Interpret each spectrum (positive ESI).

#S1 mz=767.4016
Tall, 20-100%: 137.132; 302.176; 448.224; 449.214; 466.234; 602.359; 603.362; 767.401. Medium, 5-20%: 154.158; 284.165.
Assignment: Ion C44H55N4O8+, likely [M+H]+ of C44H54N4O8; structure open. Confidence 0.81. Elutes at 5.6 min.
Peak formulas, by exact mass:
137.132: C10H17+
154.158: C10H20N+
284.165: C18H22NO2+
302.176: C18H24NO3+
449.214: C22H31N3O7+•
466.234: C26H32N3O5+
602.359: C36H48N3O5+
767.401: C44H55N4O8+ (precursor)

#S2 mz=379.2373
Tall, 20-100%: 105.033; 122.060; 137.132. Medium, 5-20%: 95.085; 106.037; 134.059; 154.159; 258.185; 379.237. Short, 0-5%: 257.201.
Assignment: Tentatively N-[(5-benzamido-1,3,3-trimethylcyclohexyl)methyl]benzamide, CC1(C)CC(NC(=O)c2ccccc2)CC(C)(CNC(=O)c2ccccc2)C1 (C24H30N2O2, [M+H]+). Confidence 0.65. Elutes at 5.6 min.
Chance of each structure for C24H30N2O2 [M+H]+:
N-[(5-benzamido-1,3,3-trimethylcyclohexyl)methyl]benzamide, CC1(C)CC(NC(=O)c2ccccc2)CC(C)(CNC(=O)c2ccccc2)C1, p=65%
N-[4-(2-benzamidopropan-2-yl)-1-methylcyclohexyl]benzamide, CC1(NC(=O)c2ccccc2)CCC(C(C)(C)NC(=O)c2ccccc2)CC1, p=4%
none of these, p=31%
Peak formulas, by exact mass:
95.085: C7H11+
105.033: C7H5O+
122.060: C7H8NO+
134.059: C8H8NO+
137.132: C10H17+
154.159: C10H20N+
258.185: C17H24NO+
379.237: C24H31N2O2+ (precursor)

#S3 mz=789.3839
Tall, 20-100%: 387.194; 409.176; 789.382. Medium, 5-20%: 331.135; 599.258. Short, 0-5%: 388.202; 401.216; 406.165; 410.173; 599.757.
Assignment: Ion C44H54N4NaO8+, likely [M+Na]+ of C44H54N4O8; structure open. Another ion of the same compound would help confirm this. Confidence 0.75. Elutes at 5.7 min.

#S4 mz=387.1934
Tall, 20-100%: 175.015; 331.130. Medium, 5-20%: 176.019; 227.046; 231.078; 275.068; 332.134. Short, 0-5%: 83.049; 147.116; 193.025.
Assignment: Best ion formula, uncertain: C19H32O6P+. Confidence 0.66. Elutes at 5.7 min.
Chance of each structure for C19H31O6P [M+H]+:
CC(C)(C)c1ccc(OP2(=O)OCC(CO)(CO)CO2)c(C(C)(C)C)c1 (in silico), p=18%
none of these, p=82%
Peak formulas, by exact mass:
147.116: C11H15+
175.015: C6H8O4P+
227.046: C10H12O4P+
231.078: C10H16O4P+
275.068: C11H16O6P+
331.130: C15H24O6P+ loss of C4H8

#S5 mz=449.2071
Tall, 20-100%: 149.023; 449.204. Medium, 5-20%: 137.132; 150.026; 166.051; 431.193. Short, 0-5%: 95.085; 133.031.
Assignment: Best ion formula, uncertain: C26H29N2O5+. Confidence 0.82. Elutes at 5.8 min.
Peak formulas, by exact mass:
95.085: C7H11+
137.132: C10H17+
149.023: C8H5O3+
449.204: C26H29N2O5+ (precursor)

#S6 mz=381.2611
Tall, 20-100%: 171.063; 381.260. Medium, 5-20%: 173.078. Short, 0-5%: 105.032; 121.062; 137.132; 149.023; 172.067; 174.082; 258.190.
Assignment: Ranked ion formulas (unconfirmed): C20H38NaO5+ 0.17. Elutes at 5.8 min.

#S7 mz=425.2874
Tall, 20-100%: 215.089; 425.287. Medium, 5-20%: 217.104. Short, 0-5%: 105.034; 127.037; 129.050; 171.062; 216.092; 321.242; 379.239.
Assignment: Ion C22H42NaO6+, likely [M+Na]+ of C22H42O6; structure open. Confidence 0.75. Elutes at 5.9 min.
Peak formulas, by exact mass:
215.089: C8H16NaO5+
217.104: C8H18NaO5+
425.287: C22H42NaO6+ (precursor)

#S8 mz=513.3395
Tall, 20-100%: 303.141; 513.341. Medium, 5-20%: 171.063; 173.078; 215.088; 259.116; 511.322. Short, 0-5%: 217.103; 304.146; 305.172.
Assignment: Best ion formula, uncertain: C26H50NaO8+. Confidence 0.69. Elutes at 5.9 min.
Peak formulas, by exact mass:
171.063: C6H12NaO4+
173.078: C6H14NaO4+
215.088: C8H16NaO5+
259.116: C10H20NaO6+
303.141: C12H24NaO7+
513.341: C26H50NaO8+ (precursor)

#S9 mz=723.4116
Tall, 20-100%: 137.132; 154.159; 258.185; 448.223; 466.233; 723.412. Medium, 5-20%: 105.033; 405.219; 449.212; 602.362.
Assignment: Ion C43H55N4O6+, likely [M+H]+ of C43H54N4O6; structure open. Confidence 0.80. Elutes at 6.0 min.
Peak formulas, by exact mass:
105.033: C7H5O+
137.132: C10H17+
154.159: C10H20N+
258.185: C17H24NO+
405.219: C28H27N3+•
448.223: C26H30N3O4+
466.233: C26H32N3O5+
602.362: C41H48NO3+
723.412: C43H55N4O6+ (precursor)

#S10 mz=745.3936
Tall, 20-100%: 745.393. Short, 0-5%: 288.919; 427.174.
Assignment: Ion C43H54N4NaO6+, likely [M+Na]+ of C43H54N4O6; structure open. Another ion of the same compound would help confirm this. Confidence 0.74. Elutes at 6.0 min.

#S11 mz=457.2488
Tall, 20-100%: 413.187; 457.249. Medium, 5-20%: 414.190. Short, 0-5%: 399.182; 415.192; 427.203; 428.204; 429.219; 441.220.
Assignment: Composition C29H33N2O3+; not identified further. This scan alone may not settle the call. Elutes at 6.1 min.

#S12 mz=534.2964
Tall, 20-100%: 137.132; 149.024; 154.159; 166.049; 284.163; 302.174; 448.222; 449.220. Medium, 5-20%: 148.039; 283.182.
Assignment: By mass alone: 154.159 C10H20N+, 137.132 C10H17+. Elutes at 6.2 min.

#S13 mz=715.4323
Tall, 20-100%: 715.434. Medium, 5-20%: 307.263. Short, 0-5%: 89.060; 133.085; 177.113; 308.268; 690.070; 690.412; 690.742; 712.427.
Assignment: By mass alone: 89.060 C4H9O2+. Elutes at 6.5 min.

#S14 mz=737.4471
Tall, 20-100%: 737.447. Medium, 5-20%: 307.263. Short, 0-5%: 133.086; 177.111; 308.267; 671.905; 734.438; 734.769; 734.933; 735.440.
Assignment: By mass alone: 133.086 C6H13O3+. Commonly read as 133.086 (polyethylene glycol unit), though other structures fit. Elutes at 6.5 min.

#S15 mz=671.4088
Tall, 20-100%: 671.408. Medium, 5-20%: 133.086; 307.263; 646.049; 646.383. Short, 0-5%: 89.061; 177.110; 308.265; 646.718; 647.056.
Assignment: By mass alone: 133.086 C6H13O3+. Commonly read as 133.086 (polyethylene glycol unit), though other structures fit. Elutes at 6.5 min.

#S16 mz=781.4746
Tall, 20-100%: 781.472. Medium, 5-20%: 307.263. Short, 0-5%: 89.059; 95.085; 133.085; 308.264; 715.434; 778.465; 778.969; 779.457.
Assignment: Best ion formula, uncertain: C42H69O13+. This scan alone may not settle the call. Confidence 0.73. Elutes at 6.6 min.
Chance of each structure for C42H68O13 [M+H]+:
Saikosaponin A, CC1OC(OC2CCC3(C)C(CCC4(C)C3C=CC35OCC6(CCC(C)(C)CC63)C(O)CC45C)C2(C)CO)C(O)C(OC2OC(CO)C(O)C(O)C2O)C1O, p=30%
none of these, p=70%
Peak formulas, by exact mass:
89.059: C4H9O2+
95.085: C7H11+
307.263: C20H35O2+
781.472: C42H69O13+ (precursor)

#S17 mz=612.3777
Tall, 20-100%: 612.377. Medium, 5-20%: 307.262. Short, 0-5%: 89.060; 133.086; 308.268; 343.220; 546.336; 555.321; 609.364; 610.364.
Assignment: By mass alone: 133.086 C6H13O3+, 89.060 C4H9O2+. Commonly read as 133.086 (polyethylene glycol unit), 89.060 (polyethylene glycol unit), though other structures fit. Elutes at 6.7 min.

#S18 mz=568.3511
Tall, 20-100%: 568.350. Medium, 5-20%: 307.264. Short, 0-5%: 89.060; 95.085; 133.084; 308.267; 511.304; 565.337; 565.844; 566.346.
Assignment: By mass alone: 95.085 C7H11+, 89.060 C4H9O2+. Elutes at 6.7 min.

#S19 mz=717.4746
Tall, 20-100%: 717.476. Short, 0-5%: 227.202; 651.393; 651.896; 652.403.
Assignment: Best ion formula, uncertain: C44H66N2O4P+. This scan alone may not settle the call. Elutes at 6.8 min.

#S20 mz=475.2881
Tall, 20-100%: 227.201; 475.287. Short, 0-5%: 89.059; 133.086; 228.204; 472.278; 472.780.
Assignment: Ranked ion formulas (unconfirmed): C28H43O4S+ 0.55. If right, neutral C28H42O4S, [M+H]+. Elutes at 6.9 min.

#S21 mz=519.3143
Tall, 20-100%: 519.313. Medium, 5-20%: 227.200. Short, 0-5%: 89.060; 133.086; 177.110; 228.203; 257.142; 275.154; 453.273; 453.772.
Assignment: By mass alone: 133.086 C6H13O3+, 89.060 C4H9O2+. Elutes at 6.9 min.

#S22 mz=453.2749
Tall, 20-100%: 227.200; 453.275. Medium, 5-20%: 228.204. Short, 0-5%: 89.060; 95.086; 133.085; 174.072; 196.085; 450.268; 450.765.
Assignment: Tentatively Repaglinide, CCOc1cc(CC(=O)NC(CC(C)C)c2ccccc2N2CCCCC2)ccc1C(=O)O (C27H36N2O4, [M+H]+). This scan alone may not settle the call. Confidence 0.56. Elutes at 6.9 min.
Chance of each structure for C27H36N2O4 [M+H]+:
Repaglinide, CCOc1cc(CC(=O)NC(CC(C)C)c2ccccc2N2CCCCC2)ccc1C(=O)O, p=56%
none of these, p=44%
Peak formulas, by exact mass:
227.200: C14H27O2+

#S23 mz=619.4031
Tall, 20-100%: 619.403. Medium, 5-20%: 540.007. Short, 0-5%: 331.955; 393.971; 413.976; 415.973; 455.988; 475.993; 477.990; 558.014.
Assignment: Best ion formula, uncertain: C30H60NaO11+. Elutes at 7.0 min.

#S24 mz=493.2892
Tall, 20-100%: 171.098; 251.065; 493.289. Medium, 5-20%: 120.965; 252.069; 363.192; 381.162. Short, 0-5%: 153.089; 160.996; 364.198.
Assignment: Ion C22H47NaO8P+, likely [M+Na]+ of C22H47O8P; structure open. Confidence 0.82. Elutes at 7.0 min.
Peak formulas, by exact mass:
171.098: C7H16NaO3+
251.065: C7H17NaO6P+
493.289: C22H47NaO8P+ (precursor)

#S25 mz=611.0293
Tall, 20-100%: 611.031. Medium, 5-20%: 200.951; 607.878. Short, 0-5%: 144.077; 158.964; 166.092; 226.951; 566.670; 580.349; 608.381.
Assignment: Likely inorganic or metal-containing ion. This scan alone may not settle the call. Confidence 0.78. Elutes at 7.4 min.

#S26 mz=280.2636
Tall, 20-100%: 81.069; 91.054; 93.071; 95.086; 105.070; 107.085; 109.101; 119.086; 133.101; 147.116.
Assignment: Tentatively the lipid FA 18:2 amide (C18H33NO, [M+H]+). Confidence 0.55. Elutes at 7.5 min.
Peak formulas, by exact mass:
81.069: C6H9+
91.054: C7H7+
95.086: C7H11+
105.070: C8H9+
107.085: C8H11+
109.101: C8H13+
119.086: C9H11+
133.101: C10H13+
147.116: C11H15+

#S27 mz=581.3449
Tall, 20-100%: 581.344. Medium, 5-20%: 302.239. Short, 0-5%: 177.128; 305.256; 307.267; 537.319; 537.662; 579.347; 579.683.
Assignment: Best ion formula, uncertain: C33H50NaO7+. This scan alone may not settle the call. Elutes at 7.5 min.

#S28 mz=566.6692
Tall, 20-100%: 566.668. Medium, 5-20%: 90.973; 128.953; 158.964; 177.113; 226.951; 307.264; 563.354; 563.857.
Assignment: Likely inorganic or metal-containing ion. Confidence 0.65. Elutes at 7.5 min.

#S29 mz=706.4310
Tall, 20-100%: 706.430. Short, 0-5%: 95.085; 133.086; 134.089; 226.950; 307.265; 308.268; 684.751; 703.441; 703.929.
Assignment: By mass alone: 133.086 C6H13O3+, 95.085 C7H11+. Commonly read as 133.086 (polyethylene glycol unit), though other structures fit. Elutes at 7.5 min.

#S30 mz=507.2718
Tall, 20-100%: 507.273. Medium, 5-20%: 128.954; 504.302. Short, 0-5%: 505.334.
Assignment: Composition C29H40NaO6+; not identified further. Another ion of the same compound would help confirm this. Elutes at 7.6 min.

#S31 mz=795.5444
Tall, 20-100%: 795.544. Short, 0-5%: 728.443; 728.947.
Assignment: Best ion formula, uncertain: C39H80NaO14+. Another ion of the same compound would help confirm this. Elutes at 7.6 min.

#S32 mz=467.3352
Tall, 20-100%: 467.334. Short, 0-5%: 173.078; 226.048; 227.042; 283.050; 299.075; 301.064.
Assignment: Likely siloxane background ion. This scan alone may not settle the call. Confidence 0.93. Elutes at 7.7 min.

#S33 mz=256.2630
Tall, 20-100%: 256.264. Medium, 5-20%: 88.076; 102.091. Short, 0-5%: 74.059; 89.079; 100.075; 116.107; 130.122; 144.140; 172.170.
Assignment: [M+H]+ of C16H33NO; probably Palmitamide, CCCCCCCCCCCCCCCC(N)=O or a near isomer. Confidence 0.75. Elutes at 7.8 min.
Chance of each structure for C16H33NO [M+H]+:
Palmitamide, CCCCCCCCCCCCCCCC(N)=O, p=75%
none of these, p=25%
Peak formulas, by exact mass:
74.059: C3H8NO+
88.076: C4H10NO+
100.075: C5H10NO+
102.091: C5H12NO+
116.107: C6H14NO+
130.122: C7H16NO+
256.264: C16H34NO+ (precursor)

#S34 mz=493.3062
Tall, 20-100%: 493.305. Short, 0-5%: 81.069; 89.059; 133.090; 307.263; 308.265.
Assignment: Best ion formula, uncertain: C30H41N2O4+. This scan alone may not settle the call. Confidence 0.70. Elutes at 7.9 min.
Peak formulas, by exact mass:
307.263: C20H35O2+
493.305: C30H41N2O4+ (precursor)

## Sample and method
Source given for the study: Marine Sediment
Mass spectrometer: impact
Study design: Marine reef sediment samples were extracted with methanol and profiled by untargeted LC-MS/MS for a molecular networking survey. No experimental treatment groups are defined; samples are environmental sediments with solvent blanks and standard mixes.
Sample metadata: material: marine reef sediment; method: C18 RP-UHPLC, positive mode, Bruker maXis Impact; extract: 50% methanol
Study: SEED Sediment Samples Dec 2018
Tags: Marine Sediment, Reef, Soil
